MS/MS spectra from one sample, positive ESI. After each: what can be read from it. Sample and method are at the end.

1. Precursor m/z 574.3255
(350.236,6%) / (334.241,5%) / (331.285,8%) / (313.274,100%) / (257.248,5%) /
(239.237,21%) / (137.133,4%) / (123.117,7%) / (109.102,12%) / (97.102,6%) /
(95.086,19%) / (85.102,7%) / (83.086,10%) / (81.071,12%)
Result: A weak lead: SQMG 16:0, C25H48O11S, [M+NH4]+. RT 10.0 min.
Annotated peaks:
350.236 C17H36NO4S+
334.241 C17H36NO3S+
331.285 C19H39O4+
313.274 C19H37O3+
257.248 C16H33O2+
239.237 C16H31O+
123.117 C9H15+
109.102 C8H13+
97.102 C7H13+
95.086 C7H11+
85.102 C6H13+
83.086 C6H11+
81.071 C6H9+

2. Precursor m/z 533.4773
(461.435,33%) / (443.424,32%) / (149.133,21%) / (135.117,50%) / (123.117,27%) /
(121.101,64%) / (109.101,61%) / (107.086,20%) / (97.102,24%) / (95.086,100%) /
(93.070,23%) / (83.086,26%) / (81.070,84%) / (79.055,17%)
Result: C31H65O6+; most likely C31H64O6 as [M+H]+. No structure assigned. RT 10.1 min.
Annotated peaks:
461.435 C31H57O2+ (H8O4 lost)
443.424 C31H55O+ (H10O5 lost)
149.133 C11H17+
135.117 C10H15+
123.117 C9H15+
109.101 C8H13+
107.086 C8H11+
97.102 C7H13+
95.086 C7H11+
93.070 C7H9+
83.086 C6H11+
81.070 C6H9+
79.055 C6H7+

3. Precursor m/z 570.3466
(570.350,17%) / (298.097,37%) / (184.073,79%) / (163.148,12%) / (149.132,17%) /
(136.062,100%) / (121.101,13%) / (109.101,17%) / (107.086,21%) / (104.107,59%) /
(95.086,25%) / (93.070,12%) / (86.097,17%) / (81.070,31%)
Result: By mass alone: 163.148 C12H19+, 149.132 C11H17+, 136.062 C5H6N5+, 109.101 C8H13+, 107.086 C8H11+, 104.107 C5H14NO+, 95.086 C7H11+, 93.070 C7H9+, 86.097 C5H12N+, 81.070 C6H9+. Commonly read as 136.062 (protonated adenine), 104.107 (choline), though other structures fit. RT 10.2 min.

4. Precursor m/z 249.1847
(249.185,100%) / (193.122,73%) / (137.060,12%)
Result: Tentatively 3',5'-Bis(tert-butyl)-4'-hydroxyacetophenone, CC(=O)c1cc(C(C)(C)C)c(O)c(C(C)(C)C)c1 or a related isomer (C16H24O2, [M+H]+). RT 10.2 min.
Chance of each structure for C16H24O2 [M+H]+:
3',5'-Bis(tert-butyl)-4'-hydroxyacetophenone, CC(=O)c1cc(C(C)(C)C)c(O)c(C(C)(C)C)c1, p=0.43
1-(3,5-dibutyl-4-hydroxyphenyl)ethanone, CCCCc1cc(C(C)=O)cc(CCCC)c1O, p=0.04
not listed, p=0.53
Annotated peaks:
249.185 C16H25O2+ (precursor)
193.122 C12H17O2+ (C4H8 lost)
137.060 C8H9O2+

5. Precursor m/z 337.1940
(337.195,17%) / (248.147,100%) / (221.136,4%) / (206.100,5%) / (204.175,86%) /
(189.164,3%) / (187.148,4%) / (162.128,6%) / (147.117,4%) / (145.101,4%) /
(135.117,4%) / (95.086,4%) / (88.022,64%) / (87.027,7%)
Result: Best ion formula, uncertain: C18H29N2O2S+. RT 10.2 min.
Annotated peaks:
337.195 C18H29N2O2S+ (precursor)
248.147 C15H22NS+ (C3H7NO2 lost)
206.100 C12H16NS+
204.175 C14H22N+
187.148 C14H19+
162.128 C11H16N+
135.117 C10H15+
95.086 C7H11+
88.022 C3H6NS+
87.027 C4H7S+

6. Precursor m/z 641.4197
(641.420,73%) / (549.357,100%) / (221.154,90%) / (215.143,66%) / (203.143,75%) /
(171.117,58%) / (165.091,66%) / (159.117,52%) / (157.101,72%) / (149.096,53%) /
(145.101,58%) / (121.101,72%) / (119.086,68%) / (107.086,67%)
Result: Ion formula C42H57O5+; adduct and structure open. RT 10.3 min.
Chance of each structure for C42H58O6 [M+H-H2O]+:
Fucoxanthin, CC(=O)OC1CC(C)(C)C(=C=CC(C)=CC=CC(C)=CC=CC=C(C)C=CC=C(C)C(=O)CC23OC2(C)CC(O)CC3(C)C)C(C)(O)C1, p=0.23
not listed, p=0.77
Annotated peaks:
641.420 C42H57O5+ (precursor)
549.357 C35H49O5+ (C7H8 lost)
221.154 C14H21O2+
215.143 C15H19O+
203.143 C14H19O+
171.117 C13H15+
165.091 C10H13O2+
159.117 C12H15+
157.101 C12H13+
149.096 C10H13O+
145.101 C11H13+
119.086 C9H11+
107.086 C8H11+

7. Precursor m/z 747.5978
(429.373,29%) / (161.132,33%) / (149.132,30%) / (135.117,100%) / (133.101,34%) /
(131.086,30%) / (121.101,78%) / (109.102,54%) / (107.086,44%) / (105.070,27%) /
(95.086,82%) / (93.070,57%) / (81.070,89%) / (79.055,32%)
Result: Ranked ion formulas (unconfirmed): C42H83O10+ (92% of fragment height). If right, neutral C42H82O10, [M+H]+. Assuming C42H83O10+: main product ions: 161.132 C12H17+, 149.132 C11H17+, 135.117 C10H15+, 133.101 C10H13+, 131.086 C10H11+, 109.102 C8H13+, 107.086 C8H11+, 105.070 C8H9+, 95.086 C7H11+, 93.070 C7H9+, 81.070 C6H9+, 79.055 C6H7+. RT 10.4 min.

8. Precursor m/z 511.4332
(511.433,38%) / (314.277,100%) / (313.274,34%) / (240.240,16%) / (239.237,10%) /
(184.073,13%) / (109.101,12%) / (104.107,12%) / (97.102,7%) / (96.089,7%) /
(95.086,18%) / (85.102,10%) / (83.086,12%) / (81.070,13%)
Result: Ion formula C29H60NaO5+; adduct and structure open. Another ion of the same compound would help confirm this. RT 10.4 min.

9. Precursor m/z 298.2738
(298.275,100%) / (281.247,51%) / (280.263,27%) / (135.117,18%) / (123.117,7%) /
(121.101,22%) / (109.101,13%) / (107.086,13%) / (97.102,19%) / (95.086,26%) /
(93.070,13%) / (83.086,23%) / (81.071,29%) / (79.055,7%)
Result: A weak lead: NAE 16:1, C18H35NO2, [M+H]+. RT 10.5 min.
Annotated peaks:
298.275 C18H36NO2+ (precursor)
281.247 C18H33O2+ (NH3 lost)
280.263 C18H34NO+ (H2O lost)
135.117 C10H15+
123.117 C9H15+
109.101 C8H13+
107.086 C8H11+
97.102 C7H13+
95.086 C7H11+
93.070 C7H9+
83.086 C6H11+
81.071 C6H9+
79.055 C6H7+

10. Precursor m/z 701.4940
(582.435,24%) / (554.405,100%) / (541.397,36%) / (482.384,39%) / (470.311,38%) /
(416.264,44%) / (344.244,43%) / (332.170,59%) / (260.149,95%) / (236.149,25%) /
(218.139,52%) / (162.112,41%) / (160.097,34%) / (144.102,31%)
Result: By mass alone: 162.112 C7H16NO3+, 160.097 C7H14NO3+, 144.102 C7H14NO2+. Ranked ion formulas (unconfirmed): C37H69N2O10+ (96% of fragment height). RT 10.6 min.

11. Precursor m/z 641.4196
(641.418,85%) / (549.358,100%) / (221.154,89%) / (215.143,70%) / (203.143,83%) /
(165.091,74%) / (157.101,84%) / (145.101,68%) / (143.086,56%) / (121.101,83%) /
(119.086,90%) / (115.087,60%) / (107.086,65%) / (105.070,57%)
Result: Ion formula C42H57O5+; adduct and structure open. RT 10.7 min.
Chance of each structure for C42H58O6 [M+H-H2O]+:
Fucoxanthin, CC(=O)OC1CC(C)(C)C(=C=CC(C)=CC=CC(C)=CC=CC=C(C)C=CC=C(C)C(=O)CC23OC2(C)CC(O)CC3(C)C)C(C)(O)C1, p=0.23
not listed, p=0.77
Annotated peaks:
641.418 C42H57O5+ (precursor)
549.358 C35H49O5+ (C7H8 lost)
221.154 C14H21O2+
215.143 C15H19O+
203.143 C14H19O+
165.091 C10H13O2+
157.101 C12H13+
145.101 C11H13+
143.086 C11H11+
119.086 C9H11+
107.086 C8H11+
105.070 C8H9+

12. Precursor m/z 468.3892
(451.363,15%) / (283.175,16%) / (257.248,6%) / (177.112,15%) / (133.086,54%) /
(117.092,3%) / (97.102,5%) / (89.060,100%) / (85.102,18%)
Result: C24H54NO7+; most likely C24H50O7 as [M+NH4]+. No structure assigned. RT 10.8 min.
Chance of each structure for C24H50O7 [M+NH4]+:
Hexaethylene glycol monododecyl ether, CCCCCCCCCCCCOCCOCCOCCOCCOCCOCCO, p=0.38
CCCCCCCCCCC(C)OCCOCCOCCOCCOCCOCCO (in silico), p=0.05
not listed, p=0.57
Annotated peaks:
451.363 C24H51O7+ (NH3 lost)
283.175 C12H27O7+
257.248 C16H33O2+
97.102 C7H13+
85.102 C6H13+

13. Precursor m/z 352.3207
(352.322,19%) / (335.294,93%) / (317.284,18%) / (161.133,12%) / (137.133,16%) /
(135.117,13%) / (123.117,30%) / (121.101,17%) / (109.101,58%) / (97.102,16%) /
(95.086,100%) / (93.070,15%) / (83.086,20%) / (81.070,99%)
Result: A weak lead: FA 22:3, C22H38O2, [M+NH4]+. RT 11.0 min.
Annotated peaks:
352.322 C22H42NO2+ (precursor)
335.294 C22H39O2+ (NH3 lost)
317.284 C22H37O+ (H2O + NH3 lost)
161.133 C12H17+
137.133 C10H17+
135.117 C10H15+
123.117 C9H15+
109.101 C8H13+
97.102 C7H13+
95.086 C7H11+
93.070 C7H9+
83.086 C6H11+
81.070 C6H9+

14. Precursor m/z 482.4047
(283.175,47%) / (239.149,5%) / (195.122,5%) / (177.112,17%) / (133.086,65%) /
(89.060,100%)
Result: C25H56NO7+; most likely C25H52O7 as [M+NH4]+. No structure assigned. RT 11.0 min.
Chance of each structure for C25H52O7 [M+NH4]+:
CCCCCCCCCCCCCOCCOCCOCCOCCOCCOCCO, p=0.27
CCCCCCCCCCCC(C)OCCOCCOCCOCCOCCOCCO (in silico), p=0.08
not listed, p=0.65
Annotated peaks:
283.175 C12H27O7+
239.149 C10H23O6+
195.122 C8H19O5+

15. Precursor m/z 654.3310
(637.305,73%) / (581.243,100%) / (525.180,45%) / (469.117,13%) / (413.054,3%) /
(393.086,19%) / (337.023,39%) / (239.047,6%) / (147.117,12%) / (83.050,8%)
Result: Tentatively CC(C)(C)c1ccc(OP2(=O)OCC3(CO2)COP(=O)(Oc2ccc(C(C)(C)C)cc2C(C)(C)C)OC3)c(C(C)(C)C)c1 (C33H50O8P2, [M+NH4]+). RT 11.0 min.
Chance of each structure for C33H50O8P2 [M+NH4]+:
CC(C)(C)c1ccc(OP2(=O)OCC3(CO2)COP(=O)(Oc2ccc(C(C)(C)C)cc2C(C)(C)C)OC3)c(C(C)(C)C)c1, p=0.66
not listed, p=0.34
Annotated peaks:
637.305 C33H51O8P2+ (NH3 lost)
581.243 C29H43O8P2+ (C4H11N lost)
525.180 C25H35O8P2+
469.117 C21H27O8P2+
393.086 C15H23O8P2+
337.023 C11H15O8P2+
239.047 C11H12O4P+
147.117 C11H15+
83.050 C5H7O+

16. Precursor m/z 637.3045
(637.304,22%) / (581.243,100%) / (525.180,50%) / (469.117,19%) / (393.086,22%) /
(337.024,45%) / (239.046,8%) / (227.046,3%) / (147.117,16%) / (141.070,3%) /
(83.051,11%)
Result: Tentatively CC(C)(C)c1ccc(OP2(=O)OCC3(CO2)COP(=O)(Oc2ccc(C(C)(C)C)cc2C(C)(C)C)OC3)c(C(C)(C)C)c1 (C33H50O8P2, [M+H]+). Likely class: Organic phosphoric acids and derivatives. RT 11.0 min.
Chance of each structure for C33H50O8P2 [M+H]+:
CC(C)(C)c1ccc(OP2(=O)OCC3(CO2)COP(=O)(Oc2ccc(C(C)(C)C)cc2C(C)(C)C)OC3)c(C(C)(C)C)c1, p=0.65
not listed, p=0.35
Annotated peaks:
637.304 C33H51O8P2+ (precursor)
581.243 C29H43O8P2+ (C4H8 lost)
525.180 C25H35O8P2+
469.117 C21H27O8P2+
393.086 C15H23O8P2+
337.024 C11H15O8P2+
239.046 C11H12O4P+
147.117 C11H15+

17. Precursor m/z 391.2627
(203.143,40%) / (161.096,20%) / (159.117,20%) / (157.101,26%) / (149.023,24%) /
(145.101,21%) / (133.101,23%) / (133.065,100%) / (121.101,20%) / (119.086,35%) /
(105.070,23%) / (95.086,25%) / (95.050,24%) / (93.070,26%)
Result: Best ion formula, uncertain: C27H35O2+. RT 11.0 min.
Chance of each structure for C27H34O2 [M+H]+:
CC(C=CC=O)=CC=CC=C(C)C=CC=C(C)C=CC1=C(C)C(=O)CCC1(C)C (in silico), p=0.21
not listed, p=0.79
Annotated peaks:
203.143 C14H19O+
161.096 C11H13O+
159.117 C12H15+
157.101 C12H13+
145.101 C11H13+
133.101 C10H13+
133.065 C9H9O+
119.086 C9H11+
105.070 C8H9+
95.086 C7H11+
95.050 C6H7O+
93.070 C7H9+

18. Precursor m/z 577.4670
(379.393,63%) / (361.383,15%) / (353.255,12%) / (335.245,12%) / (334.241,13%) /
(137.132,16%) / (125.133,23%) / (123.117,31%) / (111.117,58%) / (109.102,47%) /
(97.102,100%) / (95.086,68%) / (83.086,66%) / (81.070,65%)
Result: Likely CC(O)CCCCCCCCCCCCCCCCCCCCCC(O)CCOC1OC(CO)C(O)C(O)C1O or a close isomer (C32H64O8, [M+H]+). Likely class: Fatty Acyls. RT 11.0 min.
Chance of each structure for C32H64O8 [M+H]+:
CC(O)CCCCCCCCCCCCCCCCCCCCCC(O)CCOC1OC(CO)C(O)C(O)C1O, p=0.77
not listed, p=0.23
Annotated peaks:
379.393 C26H51O+
353.255 C17H37O7+
137.132 C10H17+
125.133 C9H17+
123.117 C9H15+
111.117 C8H15+
109.102 C8H13+
97.102 C7H13+
95.086 C7H11+
83.086 C6H11+
81.070 C6H9+

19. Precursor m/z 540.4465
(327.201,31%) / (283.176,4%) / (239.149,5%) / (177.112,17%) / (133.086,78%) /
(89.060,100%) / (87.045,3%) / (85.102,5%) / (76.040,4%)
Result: Tentatively CCCCCCCCCCCCCCOCCOCCOCCOCCOCCOCCOCCO or a related isomer (C28H58O8, [M+NH4]+). Likely class: Organooxygen compounds. RT 11.2 min.
Chance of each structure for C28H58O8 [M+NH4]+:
CCCCCCCCCCCCCCOCCOCCOCCOCCOCCOCCOCCO, p=0.60
not listed, p=0.40
Annotated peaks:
327.201 C14H31O8+
283.176 C12H27O7+
239.149 C10H23O6+
85.102 C6H13+

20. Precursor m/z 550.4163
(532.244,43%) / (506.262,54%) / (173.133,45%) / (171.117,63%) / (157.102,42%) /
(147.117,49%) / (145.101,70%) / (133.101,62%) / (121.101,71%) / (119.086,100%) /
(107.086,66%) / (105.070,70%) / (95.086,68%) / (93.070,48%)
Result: By mass alone: 173.133 C13H17+, 171.117 C13H15+, 157.102 C12H13+, 147.117 C11H15+, 145.101 C11H13+, 133.101 C10H13+, 119.086 C9H11+, 107.086 C8H11+, 105.070 C8H9+, 95.086 C7H11+, 93.070 C7H9+. RT 11.2 min.

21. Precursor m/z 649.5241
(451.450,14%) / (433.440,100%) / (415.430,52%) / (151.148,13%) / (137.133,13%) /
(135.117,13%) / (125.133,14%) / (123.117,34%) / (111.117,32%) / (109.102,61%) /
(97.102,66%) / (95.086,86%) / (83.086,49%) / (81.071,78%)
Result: Ion formula C36H73O9+; adduct and structure open. RT 11.3 min.
Annotated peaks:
151.148 C11H19+
137.133 C10H17+
135.117 C10H15+
125.133 C9H17+
123.117 C9H15+
111.117 C8H15+
109.102 C8H13+
97.102 C7H13+
95.086 C7H11+
83.086 C6H11+
81.071 C6H9+

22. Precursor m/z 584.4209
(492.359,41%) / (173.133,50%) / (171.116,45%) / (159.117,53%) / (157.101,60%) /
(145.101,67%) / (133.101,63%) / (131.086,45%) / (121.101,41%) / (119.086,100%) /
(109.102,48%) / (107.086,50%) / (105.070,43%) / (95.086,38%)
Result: By mass alone: 173.133 C13H17+, 159.117 C12H15+, 157.101 C12H13+, 145.101 C11H13+, 133.101 C10H13+, 131.086 C10H11+, 119.086 C9H11+, 109.102 C8H13+, 107.086 C8H11+, 105.070 C8H9+, 95.086 C7H11+. Ranked ion formulas (unconfirmed): C38H54N3O2+ (95% of fragment height). RT 11.3 min.

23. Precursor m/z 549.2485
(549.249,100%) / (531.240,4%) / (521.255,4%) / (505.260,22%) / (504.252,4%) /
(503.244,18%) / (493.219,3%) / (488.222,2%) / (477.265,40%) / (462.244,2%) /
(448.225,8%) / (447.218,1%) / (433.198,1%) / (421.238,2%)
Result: Tentatively C=Cc1c(C)c2cc3nc4c5c6nc(cc7[nH]c(cc1[nH]2)c(C)c7CC)C(C)=C6C(=O)OC5(O)C(=O)CCC4C3C or a related isomer (C33H32N4O4, [M+H]+). Likely class: Tetrapyrroles and derivatives. RT 11.3 min.
Chance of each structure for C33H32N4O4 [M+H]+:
C=Cc1c(C)c2cc3nc4c5c6nc(cc7[nH]c(cc1[nH]2)c(C)c7CC)C(C)=C6C(=O)OC5(O)C(=O)CCC4C3C, p=0.35
C=CC1=C(C)c2cc3[nH]c(c4c5[nH]c(cc6nc(cc1n2)C(C)=C6CC)c(C)c5C(=O)OC4=O)C(CCC=O)C3C (in silico), p=0.04
not listed, p=0.61
Annotated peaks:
549.249 C33H33N4O4+ (precursor)
531.240 C33H31N4O3+ (H2O lost)
521.255 C32H33N4O3+ (CO lost)
505.260 C32H33N4O2+ (CO2 lost)
503.244 C32H31N4O2+ (CH2O2 lost)
477.265 C31H33N4O+ (C2O3 lost)
462.244 C32H32NO2+ (CHN3O2 lost)
448.225 C29H28N4O+•

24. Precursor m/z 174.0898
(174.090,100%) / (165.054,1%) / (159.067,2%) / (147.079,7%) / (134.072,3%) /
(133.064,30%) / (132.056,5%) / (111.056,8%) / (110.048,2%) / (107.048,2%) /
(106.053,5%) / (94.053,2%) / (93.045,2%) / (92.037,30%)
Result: Losses from the precursor: HCN to 147.079. By mass alone: 159.067 C8H7N4+, 134.072 C7H8N3+, 132.056 C7H6N3+. RT 11.4 min.

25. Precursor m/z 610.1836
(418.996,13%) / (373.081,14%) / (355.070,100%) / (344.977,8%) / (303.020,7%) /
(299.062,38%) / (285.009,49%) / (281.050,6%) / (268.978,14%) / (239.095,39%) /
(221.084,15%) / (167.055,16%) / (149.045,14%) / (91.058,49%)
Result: Reads as siloxane background ion. RT 11.4 min.

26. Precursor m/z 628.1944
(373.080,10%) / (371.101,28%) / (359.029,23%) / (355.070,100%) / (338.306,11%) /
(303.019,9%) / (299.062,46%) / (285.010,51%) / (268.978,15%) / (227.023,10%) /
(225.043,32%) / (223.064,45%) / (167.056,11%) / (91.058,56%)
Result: Reads as siloxane background ion. RT 11.4 min.

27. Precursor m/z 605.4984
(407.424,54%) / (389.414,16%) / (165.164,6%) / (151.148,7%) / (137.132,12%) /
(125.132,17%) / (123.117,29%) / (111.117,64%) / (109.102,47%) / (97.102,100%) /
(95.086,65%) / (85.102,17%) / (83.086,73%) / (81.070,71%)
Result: Tentatively CC(O)CCCCCCCCCCCCCCCCCCCCCCCC(O)CCOC1OC(CO)C(O)C(O)C1O or a related isomer (C34H68O8, [M+H]+). RT 11.6 min.
Chance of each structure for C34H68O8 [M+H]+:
CC(O)CCCCCCCCCCCCCCCCCCCCCCCC(O)CCOC1OC(CO)C(O)C(O)C1O, p=0.65
CC(CCCCCCCCCCCCCCCCCCCCCCCC(O)CCO)OC1OC(CO)C(O)C(O)C1O (in silico), p=0.03
not listed, p=0.32
Annotated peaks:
407.424 C28H55O+
165.164 C12H21+
151.148 C11H19+
137.132 C10H17+
125.132 C9H17+
123.117 C9H15+
111.117 C8H15+
109.102 C8H13+
97.102 C7H13+
95.086 C7H11+
85.102 C6H13+
83.086 C6H11+
81.070 C6H9+

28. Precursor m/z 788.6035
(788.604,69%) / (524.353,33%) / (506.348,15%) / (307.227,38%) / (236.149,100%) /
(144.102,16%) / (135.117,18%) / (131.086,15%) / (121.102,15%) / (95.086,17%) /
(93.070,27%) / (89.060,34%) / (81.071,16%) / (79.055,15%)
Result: By mass alone: 144.102 C7H14NO2+, 135.117 C10H15+, 131.086 C10H11+, 95.086 C7H11+, 93.070 C7H9+, 89.060 C4H9O2+, 79.055 C6H7+. Commonly read as 89.060 (polyethylene glycol unit), though other structures fit. RT 11.7 min.

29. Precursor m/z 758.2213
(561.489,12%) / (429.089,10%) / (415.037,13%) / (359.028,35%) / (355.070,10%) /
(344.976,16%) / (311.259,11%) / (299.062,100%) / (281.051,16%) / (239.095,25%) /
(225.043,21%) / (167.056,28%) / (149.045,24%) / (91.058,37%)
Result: By mass alone: 149.045 C5H9O5+. RT 11.7 min.

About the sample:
Source given for the study: environmental samples
Instrument: Q Exactive
Preparation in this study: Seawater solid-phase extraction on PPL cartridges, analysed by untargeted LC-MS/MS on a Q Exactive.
Extract: PPL solid-phase extraction
Material: coastal sea water DOM
Data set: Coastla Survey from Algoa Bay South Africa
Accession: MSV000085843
